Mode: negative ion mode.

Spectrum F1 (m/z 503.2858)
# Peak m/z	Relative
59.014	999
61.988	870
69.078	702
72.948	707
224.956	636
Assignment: Best ion formula, uncertain: C25H43O10-. This ion alone may not settle the call. Much of the strong signal is not assigned to this ion. The spectrum may be mixed. Elutes at 7.8 min. CE 30.

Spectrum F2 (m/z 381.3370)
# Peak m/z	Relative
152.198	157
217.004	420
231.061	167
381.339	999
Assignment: Best ion formula, uncertain: C24H45O3-. This scan alone may not settle the call. The spectrum may be mixed. Elutes at 7.8 min. CE 30.

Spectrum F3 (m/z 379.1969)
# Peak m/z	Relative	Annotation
55.982	543
57.034	999	C3H5O-
59.014	828	C2H3O2-
97.066	629	C6H9O-
121.030	615	C7H5O2-
288.744	538
336.794	532
355.439	632
Assignment: Best ion formula, uncertain: C17H31O9-. Estimated probability 0.74. Elutes at 7.8 min. CE 30.

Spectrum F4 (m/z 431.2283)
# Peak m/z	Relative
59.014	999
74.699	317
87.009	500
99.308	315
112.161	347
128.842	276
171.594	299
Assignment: The ion is C21H35O9-. This scan alone may not settle the call. Much of the strong signal is not assigned to this ion. Elutes at 7.8 min. CE 30.

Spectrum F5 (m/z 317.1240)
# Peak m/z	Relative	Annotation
59.014	999	C2H3O2-
71.056	117
87.009	356	C3H3O3-
87.045	125	C4H7O2-
99.045	391	C5H7O2-
113.061	190	C6H9O2-
143.071	119	C7H11O3-
234.978	136
235.974	136
Assignment: The ion is C14H21O8-. This scan alone may not settle the call. Estimated probability 0.93. The spectrum may be mixed. Elutes at 7.8 min. CE 30.

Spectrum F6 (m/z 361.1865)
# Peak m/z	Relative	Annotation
57.035	272	C3H5O-
59.014	999	C2H3O2-
97.066	255	C6H9O-
154.849	230
156.942	215
167.103	239
207.941	200
Assignment: Best ion formula, uncertain: C17H29O8-. Estimated probability 0.76. The spectrum may be mixed. Elutes at 7.8 min. CE 30.

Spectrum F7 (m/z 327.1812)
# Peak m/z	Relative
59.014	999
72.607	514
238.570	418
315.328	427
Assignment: The ion is C17H27O6-. This scan alone may not settle the call. The spectrum may be mixed. Elutes at 7.8 min. CE 30.

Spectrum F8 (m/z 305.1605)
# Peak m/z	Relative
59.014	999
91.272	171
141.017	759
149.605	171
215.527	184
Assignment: Best ion formula, uncertain: C14H25O7-. This scan alone may not settle the call. Much of the strong signal is not assigned to this ion. The spectrum may be mixed. Elutes at 7.8 min. CE 30.

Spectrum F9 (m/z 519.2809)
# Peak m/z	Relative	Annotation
59.014	999	C2H3O2-
61.988	616
87.009	615	C3H3O3-
97.066	576	C6H9O-
99.046	415	C5H7O2-
113.061	424	C6H9O2-
251.165	423	C15H23O3-
428.812	437
Assignment: Best ion formula, uncertain: C25H43O11-. This ion alone may not settle the call. Estimated probability 0.58. The spectrum may be mixed. Elutes at 7.8 min. CE 30.

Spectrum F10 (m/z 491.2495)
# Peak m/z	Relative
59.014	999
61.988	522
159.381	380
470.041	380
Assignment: The ion is C23H39O11-. This ion alone may not settle the call. Much of the strong signal is not assigned to this ion. The spectrum may be mixed. Elutes at 7.8 min. CE 30.

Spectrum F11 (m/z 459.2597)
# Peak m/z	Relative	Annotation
51.518	207
59.014	999	C2H3O2-
77.170	193
391.248	185
Assignment: Best ion formula, uncertain: C23H39O9-. This scan alone may not settle the call. Estimated probability 0.82. The spectrum may be mixed. Elutes at 7.8 min. CE 30.

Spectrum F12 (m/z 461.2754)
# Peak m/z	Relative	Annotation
57.035	197	C3H5O-
59.014	999	C2H3O2-
73.030	218	C3H5O2-
99.045	229	C5H7O2-
113.061	212	C6H9O2-
403.311	180
Assignment: Best ion formula, uncertain: C23H41O9-. This ion alone may not settle the call. Estimated probability 0.62. The spectrum may be mixed. Elutes at 7.8 min. CE 30.

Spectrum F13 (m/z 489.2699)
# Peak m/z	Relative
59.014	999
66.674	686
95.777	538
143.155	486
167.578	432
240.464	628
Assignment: Best ion formula, uncertain: C24H41O10-. This ion alone may not settle the call. Much of the strong signal is not assigned to this ion. The spectrum may be mixed. Elutes at 7.8 min. CE 30.

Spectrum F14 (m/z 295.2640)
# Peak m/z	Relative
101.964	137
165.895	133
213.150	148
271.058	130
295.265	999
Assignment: The ion is C19H35O2-. This scan alone may not settle the call. Elutes at 7.8 min. CE 30.

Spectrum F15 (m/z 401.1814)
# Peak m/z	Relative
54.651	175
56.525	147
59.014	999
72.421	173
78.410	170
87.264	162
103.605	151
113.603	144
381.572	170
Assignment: Best ion formula, uncertain: C19H29O9-. This scan alone may not settle the call. Much of the strong signal is not assigned to this ion. The spectrum may be mixed. Elutes at 7.8 min. CE 30.

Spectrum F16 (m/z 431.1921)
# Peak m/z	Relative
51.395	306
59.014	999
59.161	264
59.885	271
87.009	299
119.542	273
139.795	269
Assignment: The ion is C20H31O10-. This scan alone may not settle the call. Much of the strong signal is not assigned to this ion. The spectrum may be mixed. Elutes at 7.9 min. CE 30.

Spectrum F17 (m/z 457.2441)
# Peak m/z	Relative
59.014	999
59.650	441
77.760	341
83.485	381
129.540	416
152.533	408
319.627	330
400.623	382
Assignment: Best ion formula, uncertain: C23H37O9-. This ion alone may not settle the call. Much of the strong signal is not assigned to this ion. The spectrum may be mixed. Elutes at 7.9 min. CE 30.

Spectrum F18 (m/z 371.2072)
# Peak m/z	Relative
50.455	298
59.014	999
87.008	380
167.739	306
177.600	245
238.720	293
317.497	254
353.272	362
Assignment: Best ion formula, uncertain: C19H31O7-. Much of the strong signal is not assigned to this ion. The spectrum may be mixed. Elutes at 7.9 min. CE 30.

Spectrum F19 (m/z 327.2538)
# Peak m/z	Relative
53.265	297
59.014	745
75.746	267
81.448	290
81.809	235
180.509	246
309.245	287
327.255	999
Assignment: The ion is C19H35O4-. The spectrum may be mixed. Elutes at 7.9 min. CE 30.

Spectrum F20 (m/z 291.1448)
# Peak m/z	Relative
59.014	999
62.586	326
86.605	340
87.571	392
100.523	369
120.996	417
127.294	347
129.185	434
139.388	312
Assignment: The ion is C13H23O7-. This scan alone may not settle the call. Much of the strong signal is not assigned to this ion. Elutes at 7.9 min. CE 30.

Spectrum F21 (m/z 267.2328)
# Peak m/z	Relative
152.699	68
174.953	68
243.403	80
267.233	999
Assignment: Best ion formula, uncertain: C17H31O2-. This ion alone may not settle the call. Elutes at 7.9 min. CE 30.

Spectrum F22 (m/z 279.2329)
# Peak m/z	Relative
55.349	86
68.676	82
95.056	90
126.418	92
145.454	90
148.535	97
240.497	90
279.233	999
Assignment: The ion is C18H31O2-. Possibly formed in the source. Elutes at 7.9 min. CE 30.

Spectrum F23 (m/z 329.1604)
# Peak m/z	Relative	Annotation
59.014	999	C2H3O2-
87.009	442	C3H3O3-
97.067	258	C6H9O-
143.072	340	C7H11O3-
251.289	163
316.294	200
329.160	519	C16H25O7- (precursor)
Assignment: The ion is C16H25O7-. This scan alone may not settle the call. Estimated probability 0.94. The spectrum may be mixed. Elutes at 7.9 min. CE 30.

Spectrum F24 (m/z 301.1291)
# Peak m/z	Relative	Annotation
54.047	198
59.014	999	C2H3O2-
87.009	430	C3H3O3-
100.922	197
216.268	205
Assignment: Best ion formula, uncertain: C14H21O7-. Estimated probability 0.79. The spectrum may be mixed. Elutes at 7.9 min. CE 30.

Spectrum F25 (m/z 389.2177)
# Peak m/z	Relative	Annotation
54.030	60
54.517	70
59.014	999	C2H3O2-
87.009	123	C3H3O3-
112.473	67
114.673	74
121.776	65
Assignment: Best ion formula, uncertain: C19H33O8-. Estimated probability 0.66. The spectrum may be mixed. Elutes at 7.9 min. CE 30.

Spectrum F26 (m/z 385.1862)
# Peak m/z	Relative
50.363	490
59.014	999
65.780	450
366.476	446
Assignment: The ion is C19H29O8-. This scan alone may not settle the call. The spectrum may be mixed. Elutes at 7.9 min. CE 30.

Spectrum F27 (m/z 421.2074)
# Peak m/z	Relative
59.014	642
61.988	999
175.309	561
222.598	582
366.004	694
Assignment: Best ion formula, uncertain: C19H33O10-. This scan alone may not settle the call. Much of the strong signal is not assigned to this ion. Elutes at 7.9 min. CE 30.

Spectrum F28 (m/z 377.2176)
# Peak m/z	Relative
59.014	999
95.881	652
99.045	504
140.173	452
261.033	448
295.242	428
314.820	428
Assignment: Best ion formula, uncertain: C18H33O8-. This scan alone may not settle the call. Much of the strong signal is not assigned to this ion. The spectrum may be mixed. Elutes at 7.9 min. CE 30.

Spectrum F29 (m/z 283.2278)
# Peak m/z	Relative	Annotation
57.035	999	C3H5O-
59.014	658	C2H3O2-
83.050	813	C5H7O-
99.045	961	C5H7O2-
144.012	662
201.026	986
201.195	635
Assignment: The ion is C17H31O3-. This scan alone may not settle the call. Estimated probability 0.94. The spectrum may be mixed. Elutes at 7.9 min. CE 30.

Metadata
Organism: Caenorhabditis elegans
Acquired on: Thermo Orbitrap ID-X Tribrid
Study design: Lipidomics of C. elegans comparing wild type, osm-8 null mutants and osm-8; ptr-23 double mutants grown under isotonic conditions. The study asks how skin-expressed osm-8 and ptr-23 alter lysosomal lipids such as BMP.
Medium: NGM plates with OP50, 51 mM NaCl
Time: day 1 adult
Method: negative mode lipidomics, C18
Material: whole worms (day 1 adults)
Genotype: osm-8(dr170) mutant
Study: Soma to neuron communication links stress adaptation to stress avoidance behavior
